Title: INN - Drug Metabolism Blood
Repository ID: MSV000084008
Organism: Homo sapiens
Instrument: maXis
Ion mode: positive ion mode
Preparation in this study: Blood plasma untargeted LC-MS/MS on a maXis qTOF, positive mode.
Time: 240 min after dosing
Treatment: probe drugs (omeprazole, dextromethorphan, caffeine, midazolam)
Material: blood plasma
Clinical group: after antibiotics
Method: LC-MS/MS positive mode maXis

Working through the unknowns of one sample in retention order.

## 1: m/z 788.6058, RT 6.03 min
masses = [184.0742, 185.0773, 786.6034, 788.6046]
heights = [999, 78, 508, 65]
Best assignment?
Best ion formula, uncertain: C44H85NO8P+. The selected precursor is its M+2 isotope peak. (p = 0.76)

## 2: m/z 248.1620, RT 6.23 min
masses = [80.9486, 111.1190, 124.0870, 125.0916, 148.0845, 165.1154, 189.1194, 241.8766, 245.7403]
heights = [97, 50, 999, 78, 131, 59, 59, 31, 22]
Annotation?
Formula candidates: C15H22NO2+, score 0.20.

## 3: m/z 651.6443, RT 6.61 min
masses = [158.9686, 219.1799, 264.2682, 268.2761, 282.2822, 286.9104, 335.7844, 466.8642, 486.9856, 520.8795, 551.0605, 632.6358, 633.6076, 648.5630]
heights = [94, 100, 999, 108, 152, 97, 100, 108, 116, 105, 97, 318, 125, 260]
label = ["", "", "C18H34N+", "", "C18H36NO+", "", "", "", "", "", "", "", "", ""]
Identity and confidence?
A weak lead: Cer 41:2;O2, C41H79NO3, [M+NH4]+. A better scan would help confirm this. (p = 0.68)

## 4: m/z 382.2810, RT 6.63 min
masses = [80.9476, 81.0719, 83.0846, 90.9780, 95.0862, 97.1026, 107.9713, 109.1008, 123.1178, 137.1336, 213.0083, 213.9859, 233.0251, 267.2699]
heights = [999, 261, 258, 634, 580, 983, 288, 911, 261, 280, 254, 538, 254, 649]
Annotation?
Low-mass fragments fit 137.1336 C10H17+, 123.1178 C9H15+, 97.1026 C7H13+, 95.0862 C7H11+, 83.0846 C6H11+.

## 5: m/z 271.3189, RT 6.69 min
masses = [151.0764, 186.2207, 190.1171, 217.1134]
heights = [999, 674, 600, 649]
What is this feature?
Best ion formula, uncertain: C18H40N+. The selected precursor is its M+1 isotope peak.

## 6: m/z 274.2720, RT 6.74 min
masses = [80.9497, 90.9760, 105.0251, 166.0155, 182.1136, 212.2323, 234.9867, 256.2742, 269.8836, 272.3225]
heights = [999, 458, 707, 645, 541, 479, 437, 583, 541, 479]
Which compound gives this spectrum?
Best ion formula, uncertain: C16H36NO2+. A better scan would help confirm this.

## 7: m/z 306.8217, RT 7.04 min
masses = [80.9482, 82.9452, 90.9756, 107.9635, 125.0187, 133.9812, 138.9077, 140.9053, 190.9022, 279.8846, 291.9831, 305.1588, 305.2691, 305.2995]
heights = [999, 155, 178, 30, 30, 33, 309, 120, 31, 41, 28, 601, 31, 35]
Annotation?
Reads as inorganic or metal-containing ion. (p = 0.80)

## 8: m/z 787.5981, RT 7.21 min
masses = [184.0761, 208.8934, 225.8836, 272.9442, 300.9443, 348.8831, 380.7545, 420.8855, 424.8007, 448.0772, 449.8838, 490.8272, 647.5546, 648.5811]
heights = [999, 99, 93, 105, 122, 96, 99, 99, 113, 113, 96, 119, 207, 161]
label = ["C12H10NO+", "", "", "", "", "", "", "", "", "", "", "", "", ""]
Which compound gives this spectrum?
Best ion formula, uncertain: C43H84N2O8P+.

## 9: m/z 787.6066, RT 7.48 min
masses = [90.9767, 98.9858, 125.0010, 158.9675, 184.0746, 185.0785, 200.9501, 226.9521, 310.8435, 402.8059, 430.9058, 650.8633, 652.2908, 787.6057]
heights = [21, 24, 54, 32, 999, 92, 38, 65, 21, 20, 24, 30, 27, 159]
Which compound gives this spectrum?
Best ion formula, uncertain: C44H85NO8P+. The selected precursor is its M+1 isotope peak. (p = 0.73)

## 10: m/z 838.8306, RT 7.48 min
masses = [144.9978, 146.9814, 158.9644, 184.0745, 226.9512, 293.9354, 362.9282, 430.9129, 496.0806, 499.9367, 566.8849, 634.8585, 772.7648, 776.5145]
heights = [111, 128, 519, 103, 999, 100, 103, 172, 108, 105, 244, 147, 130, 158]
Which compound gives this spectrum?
Reads as salt cluster ion (C12H8O20F6Na11+). A better scan would help confirm this. (p = 0.74)

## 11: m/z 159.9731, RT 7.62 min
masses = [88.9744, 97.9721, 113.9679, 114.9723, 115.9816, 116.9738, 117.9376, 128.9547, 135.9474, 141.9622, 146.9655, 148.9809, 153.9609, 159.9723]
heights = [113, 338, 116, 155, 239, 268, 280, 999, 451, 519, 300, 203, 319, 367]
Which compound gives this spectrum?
Reads as inorganic or metal-containing ion. A better scan would help confirm this. (p = 0.78)
